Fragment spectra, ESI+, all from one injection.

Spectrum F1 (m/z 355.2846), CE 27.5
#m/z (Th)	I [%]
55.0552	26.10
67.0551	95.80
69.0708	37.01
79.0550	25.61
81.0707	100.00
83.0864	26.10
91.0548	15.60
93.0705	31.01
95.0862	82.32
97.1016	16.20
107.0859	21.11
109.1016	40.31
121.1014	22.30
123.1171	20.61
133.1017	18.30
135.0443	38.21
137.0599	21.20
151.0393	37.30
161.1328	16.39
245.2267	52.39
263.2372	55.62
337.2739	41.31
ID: Ion C21H39O4+, likely [M+H]+ of C21H38O4; structure open.
Peak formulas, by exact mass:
  55.0552: C4H7+
  67.0551: C5H7+
  69.0708: C5H9+
  79.0550: C6H7+
  81.0707: C6H9+
  83.0864: C6H11+
  91.0548: C7H7+
  93.0705: C7H9+
  95.0862: C7H11+
  97.1016: C7H13+
  107.0859: C8H11+
  109.1016: C8H13+
  121.1014: C9H13+
  123.1171: C9H15+
  133.1017: C10H13+
  135.0443: C8H7O2+
  137.0599: C8H9O2+
  161.1328: C12H17+
  245.2267: C18H29+
  263.2372: C18H31O+ (loss of C3H8O3)
  337.2739: C21H37O3+ (loss of H2O)

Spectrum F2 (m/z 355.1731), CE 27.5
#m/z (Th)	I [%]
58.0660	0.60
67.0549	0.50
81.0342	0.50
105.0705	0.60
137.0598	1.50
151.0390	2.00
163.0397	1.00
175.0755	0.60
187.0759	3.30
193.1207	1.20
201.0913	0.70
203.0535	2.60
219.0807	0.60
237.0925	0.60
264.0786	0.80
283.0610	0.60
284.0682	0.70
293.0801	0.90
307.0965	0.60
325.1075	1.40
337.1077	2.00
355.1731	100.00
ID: Ion C16H28NaO7+, likely [M+Na]+ of C16H28O7; structure open.
Peak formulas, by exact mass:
  67.0549: C5H7+
  81.0342: C5H5O+
  105.0705: C8H9+
  137.0598: C8H9O2+
  151.0390: C8H7O3+
  163.0397: C9H7O3+
  175.0755: C11H11O2+
  187.0759: C12H11O2+
  193.1207: C10H18NaO2+
  201.0913: C13H13O2+
  203.0535: C6H12NaO6+
  355.1731: C16H28NaO7+ precursor

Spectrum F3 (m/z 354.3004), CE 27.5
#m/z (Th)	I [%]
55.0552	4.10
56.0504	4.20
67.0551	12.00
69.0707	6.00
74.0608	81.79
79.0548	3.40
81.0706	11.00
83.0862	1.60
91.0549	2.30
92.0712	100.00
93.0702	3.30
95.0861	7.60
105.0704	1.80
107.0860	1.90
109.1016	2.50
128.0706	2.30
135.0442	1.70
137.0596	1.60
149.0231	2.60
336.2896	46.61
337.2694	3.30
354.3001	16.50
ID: Probably FA 18:2 amide of serinol, C21H39NO3, as [M+H]+.
Peak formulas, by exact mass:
  55.0552: C4H7+
  56.0504: C3H6N+
  67.0551: C5H7+
  69.0707: C5H9+
  74.0608: C3H8NO+
  81.0706: C6H9+
  92.0712: C3H10NO2+
  95.0861: C7H11+
  336.2896: C21H38NO2+ (loss of H2O)
  354.3001: C21H40NO3+ precursor

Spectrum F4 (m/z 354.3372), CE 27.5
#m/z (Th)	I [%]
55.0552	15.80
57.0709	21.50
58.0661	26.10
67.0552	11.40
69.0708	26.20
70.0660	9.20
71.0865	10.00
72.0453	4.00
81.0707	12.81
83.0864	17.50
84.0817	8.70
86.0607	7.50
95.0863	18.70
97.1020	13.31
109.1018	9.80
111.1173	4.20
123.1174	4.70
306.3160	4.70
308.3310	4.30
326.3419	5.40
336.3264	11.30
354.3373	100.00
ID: Ion C22H44NO2+, likely [M+H]+ of C22H43NO2; structure open.
Peak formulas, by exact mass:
  55.0552: C4H7+
  57.0709: C4H9+
  58.0661: C3H8N+
  67.0552: C5H7+
  69.0708: C5H9+
  70.0660: C4H8N+
  71.0865: C5H11+
  72.0453: C3H6NO+
  81.0707: C6H9+
  83.0864: C6H11+
  84.0817: C5H10N+
  86.0607: C4H8NO+
  95.0863: C7H11+
  97.1020: C7H13+
  109.1018: C8H13+
  111.1173: C8H15+
  123.1174: C9H15+
  306.3160: C21H40N+ (loss of CH4O2)
  308.3310: C21H42N+ (loss of CH2O2)
  326.3419: C21H44NO+ (loss of CO)
  336.3264: C22H42NO+ (loss of H2O)
  354.3373: C22H44NO2+ precursor

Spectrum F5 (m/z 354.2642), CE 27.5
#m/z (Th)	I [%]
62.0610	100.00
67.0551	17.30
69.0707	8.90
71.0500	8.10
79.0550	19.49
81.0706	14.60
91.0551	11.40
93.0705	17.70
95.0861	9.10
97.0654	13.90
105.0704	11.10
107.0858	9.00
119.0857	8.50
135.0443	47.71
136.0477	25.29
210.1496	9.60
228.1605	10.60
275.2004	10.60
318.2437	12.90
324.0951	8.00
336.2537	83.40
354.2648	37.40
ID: Ion C20H36NO4+, likely [M+H]+ of C20H35NO4; structure open.
Peak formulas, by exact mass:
  62.0610: C2H8NO+
  67.0551: C5H7+
  69.0707: C5H9+
  71.0500: C4H7O+
  79.0550: C6H7+
  81.0706: C6H9+
  91.0551: C7H7+
  93.0705: C7H9+
  95.0861: C7H11+
  97.0654: C6H9O+
  105.0704: C8H9+
  107.0858: C8H11+
  119.0857: C9H11+
  135.0443: C8H7O2+
  210.1496: C12H20NO2+
  228.1605: C12H22NO3+
  275.2004: C18H27O2+ (loss of C2H9NO2)
  318.2437: C20H32NO2+ (loss of 2 H2O)
  336.2537: C20H34NO3+ (loss of H2O)
  354.2648: C20H36NO4+ precursor

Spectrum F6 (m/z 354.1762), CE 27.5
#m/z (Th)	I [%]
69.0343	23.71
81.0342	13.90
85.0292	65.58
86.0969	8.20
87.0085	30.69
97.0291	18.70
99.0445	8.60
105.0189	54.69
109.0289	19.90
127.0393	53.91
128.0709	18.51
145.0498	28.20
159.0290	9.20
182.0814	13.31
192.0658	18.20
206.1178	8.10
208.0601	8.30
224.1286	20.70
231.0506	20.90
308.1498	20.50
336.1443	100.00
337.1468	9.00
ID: Best ion formula, uncertain: C14H28NO9+.
Peak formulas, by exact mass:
  69.0343: C4H5O+
  81.0342: C5H5O+
  85.0292: C4H5O2+
  87.0085: C3H3O3+
  97.0291: C5H5O2+
  99.0445: C5H7O2+
  105.0189: C3H5O4+
  109.0289: C6H5O2+
  127.0393: C6H7O3+
  145.0498: C6H9O4+
  159.0290: C6H7O5+
  182.0814: C9H12NO3+
  192.0658: C10H10NO3+
  206.1178: C12H16NO2+
  224.1286: C12H18NO3+

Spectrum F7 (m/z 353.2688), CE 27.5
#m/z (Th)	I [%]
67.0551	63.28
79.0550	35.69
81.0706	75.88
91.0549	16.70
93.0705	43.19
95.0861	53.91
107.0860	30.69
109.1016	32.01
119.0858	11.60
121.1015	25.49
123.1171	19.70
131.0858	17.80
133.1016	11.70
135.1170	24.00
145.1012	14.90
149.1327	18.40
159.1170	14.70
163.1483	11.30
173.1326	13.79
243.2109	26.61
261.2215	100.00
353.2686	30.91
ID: A weak lead: MG 18:3, C21H36O4, [M+H]+.
Peak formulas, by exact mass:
  67.0551: C5H7+
  79.0550: C6H7+
  81.0706: C6H9+
  91.0549: C7H7+
  93.0705: C7H9+
  95.0861: C7H11+
  107.0860: C8H11+
  109.1016: C8H13+
  119.0858: C9H11+
  121.1015: C9H13+
  123.1171: C9H15+
  131.0858: C10H11+
  133.1016: C10H13+
  135.1170: C10H15+
  145.1012: C11H13+
  149.1327: C11H17+
  159.1170: C12H15+
  163.1483: C12H19+
  173.1326: C13H17+
  243.2109: C18H27+
  261.2215: C18H29O+ (loss of C3H8O3)
  353.2686: C21H37O4+ precursor

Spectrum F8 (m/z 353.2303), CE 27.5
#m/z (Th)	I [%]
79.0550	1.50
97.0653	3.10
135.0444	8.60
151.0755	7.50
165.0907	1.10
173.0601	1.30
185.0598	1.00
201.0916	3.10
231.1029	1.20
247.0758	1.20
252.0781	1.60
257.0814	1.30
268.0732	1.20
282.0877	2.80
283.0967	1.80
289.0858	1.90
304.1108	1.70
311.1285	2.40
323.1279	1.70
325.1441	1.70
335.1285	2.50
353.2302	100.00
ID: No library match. No formula scored well. Fragments with one fitting formula: 97.0653 C6H9O+, 79.0550 C6H7+.

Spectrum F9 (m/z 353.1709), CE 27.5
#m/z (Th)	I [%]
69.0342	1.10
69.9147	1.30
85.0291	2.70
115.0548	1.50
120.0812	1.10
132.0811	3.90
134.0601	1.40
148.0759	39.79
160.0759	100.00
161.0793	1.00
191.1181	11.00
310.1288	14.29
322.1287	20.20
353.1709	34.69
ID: [M+H]+ of C17H24N2O6; a weak lead is CNCCc1c[nH]c2ccc(OC3OC(CO)C(O)C(O)C3O)cc12 or something close to it.
Candidates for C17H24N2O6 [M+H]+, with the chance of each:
  63% CNCCc1c[nH]c2ccc(OC3OC(CO)C(O)C(O)C3O)cc12
  3% CNCCc1c[nH]c2cc(OC3OC(CO)C(O)C(O)C3O)ccc12 (in silico)
  34% something else
Peak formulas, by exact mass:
  148.0759: C9H10NO+
  160.0759: C10H10NO+
  191.1181: C11H15N2O+
  310.1288: C15H20NO6+ (loss of C2H5N)
  322.1287: C16H20NO6+ (loss of CH5N)
  353.1709: C17H25N2O6+ precursor

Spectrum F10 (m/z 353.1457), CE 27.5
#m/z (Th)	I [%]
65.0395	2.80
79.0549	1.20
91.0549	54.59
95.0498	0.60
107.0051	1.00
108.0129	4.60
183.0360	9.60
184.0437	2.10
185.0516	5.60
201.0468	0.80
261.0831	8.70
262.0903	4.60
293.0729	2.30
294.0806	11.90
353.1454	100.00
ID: Best structure, with high confidence: Benzyltriphenylphosphonium, c1ccc(C[P+](c2ccccc2)(c2ccccc2)c2ccccc2)cc1 (C25H22P, [M]+).

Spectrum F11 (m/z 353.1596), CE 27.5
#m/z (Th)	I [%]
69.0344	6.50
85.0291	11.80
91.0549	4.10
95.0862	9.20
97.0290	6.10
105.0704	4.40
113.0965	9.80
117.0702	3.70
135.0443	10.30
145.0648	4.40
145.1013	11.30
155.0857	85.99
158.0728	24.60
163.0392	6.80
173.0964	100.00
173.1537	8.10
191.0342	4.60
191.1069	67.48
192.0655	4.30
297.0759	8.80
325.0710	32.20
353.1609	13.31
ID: Ion C18H25O7+, likely [M+H]+ of C18H24O7; structure open.
Peak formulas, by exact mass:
  69.0344: C4H5O+
  85.0291: C4H5O2+
  91.0549: C7H7+
  95.0862: C7H11+
  97.0290: C5H5O2+
  105.0704: C8H9+
  113.0965: C7H13O+
  135.0443: C8H7O2+
  145.0648: C10H9O+
  145.1013: C11H13+
  155.0857: C12H11+
  158.0728: C11H10O+•
  163.0392: C9H7O3+
  173.0964: C12H13O+
  173.1537: C10H21O2+
  191.0342: C10H7O4+
  191.1069: C12H15O2+
  353.1609: C18H25O7+ precursor

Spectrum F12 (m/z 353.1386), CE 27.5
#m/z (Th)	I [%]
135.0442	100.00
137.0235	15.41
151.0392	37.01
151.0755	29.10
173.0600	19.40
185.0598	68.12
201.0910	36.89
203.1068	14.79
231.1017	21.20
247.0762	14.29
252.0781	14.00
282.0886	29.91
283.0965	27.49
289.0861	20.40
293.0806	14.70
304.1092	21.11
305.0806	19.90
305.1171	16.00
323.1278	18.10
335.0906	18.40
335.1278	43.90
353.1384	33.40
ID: [M+H-H2O]+ of C21H22O6; a weak lead is Planinin, COc1ccc(C2OCC3C(c4ccc5c(c4)OCO5)OCC23)cc1OC or something close to it.
Candidates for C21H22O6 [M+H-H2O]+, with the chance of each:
  40% Planinin, COc1ccc(C2OCC3C(c4ccc5c(c4)OCO5)OCC23)cc1OC
  60% something else
Peak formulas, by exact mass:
  135.0442: C8H7O2+
  137.0235: C7H5O3+
  151.0392: C8H7O3+
  151.0755: C9H11O2+
  173.0600: C11H9O2+
  185.0598: C12H9O2+
  201.0910: C13H13O2+
  203.1068: C13H15O2+
  231.1017: C14H15O3+
  247.0762: C17H11O2+
  252.0781: C16H12O3+•
  282.0886: C17H14O4+•
  283.0965: C17H15O4+ (loss of C4H6O)
  289.0861: C19H13O3+ (loss of C2H8O2)
  293.0806: C18H13O4+ (loss of C3H8O)
  304.1092: C20H16O3+•
  305.0806: C19H13O4+ (loss of C2H8O)
  305.1171: C20H17O3+ (loss of CH4O2)
  323.1278: C20H19O4+ (loss of CH2O)
  335.1278: C21H19O4+ (loss of H2O)
  353.1384: C21H21O5+ precursor

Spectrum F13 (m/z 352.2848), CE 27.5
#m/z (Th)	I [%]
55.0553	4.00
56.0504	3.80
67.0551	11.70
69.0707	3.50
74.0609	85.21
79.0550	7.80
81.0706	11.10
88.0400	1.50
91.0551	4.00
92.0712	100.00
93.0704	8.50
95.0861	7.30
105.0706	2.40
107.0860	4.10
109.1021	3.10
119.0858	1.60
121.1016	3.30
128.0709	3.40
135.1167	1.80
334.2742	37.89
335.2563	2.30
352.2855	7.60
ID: Probably FA 18:3 amide of serinol, C21H37NO3, as [M+H]+.
Peak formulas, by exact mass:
  55.0553: C4H7+
  67.0551: C5H7+
  74.0609: C3H8NO+
  79.0550: C6H7+
  81.0706: C6H9+
  91.0551: C7H7+
  92.0712: C3H10NO2+
  93.0704: C7H9+
  95.0861: C7H11+
  107.0860: C8H11+
  334.2742: C21H36NO2+ (loss of H2O)
  352.2855: C21H38NO3+ precursor

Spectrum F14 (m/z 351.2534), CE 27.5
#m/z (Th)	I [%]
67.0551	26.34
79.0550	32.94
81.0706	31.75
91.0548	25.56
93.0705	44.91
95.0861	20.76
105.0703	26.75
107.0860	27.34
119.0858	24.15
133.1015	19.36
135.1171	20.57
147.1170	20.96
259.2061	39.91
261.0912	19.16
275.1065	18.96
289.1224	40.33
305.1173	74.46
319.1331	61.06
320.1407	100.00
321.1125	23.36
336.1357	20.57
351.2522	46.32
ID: Ion formula C21H35O4+; adduct and structure open.

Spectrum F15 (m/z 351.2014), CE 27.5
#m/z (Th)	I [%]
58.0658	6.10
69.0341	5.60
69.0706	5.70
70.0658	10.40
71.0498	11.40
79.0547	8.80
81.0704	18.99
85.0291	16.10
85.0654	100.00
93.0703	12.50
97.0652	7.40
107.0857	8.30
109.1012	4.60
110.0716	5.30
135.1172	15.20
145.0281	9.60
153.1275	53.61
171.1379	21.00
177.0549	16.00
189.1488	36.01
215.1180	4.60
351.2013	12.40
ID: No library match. No formula scored well. Losses from the precursor: C6H10O5 to 189.1488, C6H12O6 to 171.1379. Fragments with one fitting formula: 153.1275 C10H17O+, 135.1172 C10H15+, 110.0716 C5H8N3+, 107.0857 C8H11+, 97.0652 C6H9O+, 93.0703 C7H9+, 85.0654 C5H9O+, 85.0291 C4H5O2+, 81.0704 C6H9+, 79.0547 C6H7+, 71.0498 C4H7O+, 70.0658 C4H8N+, 69.0706 C5H9+, 69.0341 C4H5O+, 58.0658 C3H8N+.

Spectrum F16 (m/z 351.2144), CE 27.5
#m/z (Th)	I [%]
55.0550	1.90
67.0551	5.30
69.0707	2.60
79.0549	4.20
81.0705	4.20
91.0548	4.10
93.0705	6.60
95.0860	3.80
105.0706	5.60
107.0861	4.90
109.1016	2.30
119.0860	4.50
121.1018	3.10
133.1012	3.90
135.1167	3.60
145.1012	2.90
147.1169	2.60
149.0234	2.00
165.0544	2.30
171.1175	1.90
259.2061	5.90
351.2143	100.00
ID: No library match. No formula scored well. Fragments with one fitting formula: 171.1175 C13H15+, 147.1169 C11H15+, 145.1012 C11H13+, 135.1167 C10H15+, 133.1012 C10H13+, 121.1018 C9H13+, 119.0860 C9H11+, 109.1016 C8H13+, 107.0861 C8H11+, 105.0706 C8H9+, 95.0860 C7H11+, 93.0705 C7H9+, 91.0548 C7H7+, 81.0705 C6H9+, 79.0549 C6H7+. Possible markers: 91.0548 (benzyl or tropylium).

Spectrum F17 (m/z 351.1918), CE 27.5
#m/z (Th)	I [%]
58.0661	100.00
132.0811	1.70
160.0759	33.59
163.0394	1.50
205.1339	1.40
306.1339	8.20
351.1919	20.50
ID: Ion C18H27N2O5+, likely [M+H]+ of C18H26N2O5; structure open.
Candidates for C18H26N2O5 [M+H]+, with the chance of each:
  34% CN(C)CCc1c[nH]c2cccc(OC3CC(O)C(O)C(CO)O3)c12
  28% CC1OC(Oc2ccc3c(CCN(C)C)c[nH]c3c2)C(O)C(O)C1O
  8% CC1OC(Oc2cccc3c(CCN(C)C)c[nH]c23)C(O)C(O)C1O
  30% something else
Peak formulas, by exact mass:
  58.0661: C3H8N+
  160.0759: C10H10NO+
  306.1339: C16H20NO5+ (loss of C2H7N)
  351.1919: C18H27N2O5+ precursor

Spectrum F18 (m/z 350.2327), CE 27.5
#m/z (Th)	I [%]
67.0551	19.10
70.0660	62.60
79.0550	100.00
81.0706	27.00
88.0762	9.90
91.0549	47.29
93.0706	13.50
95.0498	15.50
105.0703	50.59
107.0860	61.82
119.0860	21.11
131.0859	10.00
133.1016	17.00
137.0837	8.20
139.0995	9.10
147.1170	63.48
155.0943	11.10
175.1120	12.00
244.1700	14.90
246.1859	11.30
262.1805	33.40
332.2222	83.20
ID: Ion C20H32NO4+, likely [M+H]+ of C20H31NO4; structure open.
Peak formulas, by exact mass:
  67.0551: C5H7+
  70.0660: C4H8N+
  79.0550: C6H7+
  81.0706: C6H9+
  88.0762: C4H10NO+
  91.0549: C7H7+
  93.0706: C7H9+
  95.0498: C6H7O+
  105.0703: C8H9+
  107.0860: C8H11+
  119.0860: C9H11+
  131.0859: C10H11+
  133.1016: C10H13+
  147.1170: C11H15+
  175.1120: C12H15O+
  244.1700: C16H22NO+
  246.1859: C16H24NO+
  262.1805: C16H24NO2+ (loss of C4H8O2)
  332.2222: C20H30NO3+ (loss of H2O)

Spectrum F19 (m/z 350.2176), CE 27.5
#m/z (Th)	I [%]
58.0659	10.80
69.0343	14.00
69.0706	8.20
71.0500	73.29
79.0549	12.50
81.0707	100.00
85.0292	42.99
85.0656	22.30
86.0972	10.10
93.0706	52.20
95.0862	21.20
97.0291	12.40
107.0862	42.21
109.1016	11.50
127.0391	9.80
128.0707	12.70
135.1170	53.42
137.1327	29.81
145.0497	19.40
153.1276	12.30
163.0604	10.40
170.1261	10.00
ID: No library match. No formula scored well. Fragments with one fitting formula: 163.0604 C6H11O5+, 153.1276 C10H17O+, 137.1327 C10H17+, 135.1170 C10H15+, 128.0707 C6H10NO2+, 127.0391 C6H7O3+, 109.1016 C8H13+, 107.0862 C8H11+, 97.0291 C5H5O2+, 95.0862 C7H11+, 93.0706 C7H9+, 86.0972 C5H12N+, 85.0656 C5H9O+, 85.0292 C4H5O2+, 79.0549 C6H7+, 69.0706 C5H9+.

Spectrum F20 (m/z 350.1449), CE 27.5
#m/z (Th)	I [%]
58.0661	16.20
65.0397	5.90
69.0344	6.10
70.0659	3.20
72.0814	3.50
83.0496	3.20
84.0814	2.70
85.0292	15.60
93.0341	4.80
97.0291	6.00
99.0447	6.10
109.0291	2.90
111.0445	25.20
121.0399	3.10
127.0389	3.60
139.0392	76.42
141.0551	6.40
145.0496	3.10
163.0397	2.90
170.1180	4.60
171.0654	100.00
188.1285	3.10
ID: [M+NH4]+ of C14H20O9; a weak lead is COc1ccc(O)c(OC2OC(CO)C(O)C(O)C2O)c1OC or something close to it. Likely class: Organooxygen compounds.
Candidates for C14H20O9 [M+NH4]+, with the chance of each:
  23% Koaburaside, COc1cc(OC2OC(CO)C(O)C(O)C2O)cc(OC)c1O
  10% Leonuriside A, COc1cc(O)cc(OC)c1OC1OC(CO)C(O)C(O)C1O
  5% COc1ccc(O)c(OC2OC(CO)C(O)C(O)C2O)c1OC
  62% something else
Peak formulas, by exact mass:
  65.0397: C5H5+
  69.0344: C4H5O+
  85.0292: C4H5O2+
  93.0341: C6H5O+
  97.0291: C5H5O2+
  99.0447: C5H7O2+
  111.0445: C6H7O2+
  139.0392: C7H7O3+
  141.0551: C7H9O3+
  170.1180: C9H16NO2+
  171.0654: C8H11O4+

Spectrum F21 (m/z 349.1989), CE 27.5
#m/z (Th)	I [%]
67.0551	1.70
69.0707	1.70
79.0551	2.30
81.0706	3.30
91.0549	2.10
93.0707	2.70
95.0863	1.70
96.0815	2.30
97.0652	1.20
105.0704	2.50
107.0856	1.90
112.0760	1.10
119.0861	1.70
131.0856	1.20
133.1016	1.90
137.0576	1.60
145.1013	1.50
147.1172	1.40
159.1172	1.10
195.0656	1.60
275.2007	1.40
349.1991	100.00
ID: Best ion formula, uncertain: C18H30NaO5+.
Peak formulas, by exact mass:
  67.0551: C5H7+
  69.0707: C5H9+
  79.0551: C6H7+
  81.0706: C6H9+
  91.0549: C7H7+
  93.0707: C7H9+
  95.0863: C7H11+
  97.0652: C6H9O+
  105.0704: C8H9+
  107.0856: C8H11+
  119.0861: C9H11+
  131.0856: C10H11+
  133.1016: C10H13+
  137.0576: C6H10NaO2+
  145.1013: C11H13+
  147.1172: C11H15+
  159.1172: C12H15+
  195.0656: C10H11O4+
  275.2007: C18H27O2+ (loss of H3NaO3)
  349.1991: C18H30NaO5+ precursor

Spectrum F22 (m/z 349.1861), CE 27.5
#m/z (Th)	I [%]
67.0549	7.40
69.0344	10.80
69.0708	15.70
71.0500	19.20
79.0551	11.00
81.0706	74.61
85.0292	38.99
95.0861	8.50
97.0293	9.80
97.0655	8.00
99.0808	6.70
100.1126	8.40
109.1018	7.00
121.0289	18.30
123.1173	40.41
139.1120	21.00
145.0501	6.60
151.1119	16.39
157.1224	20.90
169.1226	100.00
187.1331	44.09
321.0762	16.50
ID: Ion C16H29O8+, likely [M+H]+ of C16H28O8; structure open.
Peak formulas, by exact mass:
  67.0549: C5H7+
  69.0344: C4H5O+
  69.0708: C5H9+
  71.0500: C4H7O+
  79.0551: C6H7+
  81.0706: C6H9+
  85.0292: C4H5O2+
  95.0861: C7H11+
  97.0293: C5H5O2+
  97.0655: C6H9O+
  99.0808: C6H11O+
  109.1018: C8H13+
  121.0289: C7H5O2+
  123.1173: C9H15+
  139.1120: C9H15O+
  145.0501: C6H9O4+
  151.1119: C10H15O+
  157.1224: C9H17O2+
  169.1226: C10H17O2+
  187.1331: C10H19O3+

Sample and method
Organism listed for the study: Zanthoxylum armatum
Mass spectrometer: Q Exactive
Title: Reference metabolome of Zanthoxylum armatum, several tissues, redundant spectra removed
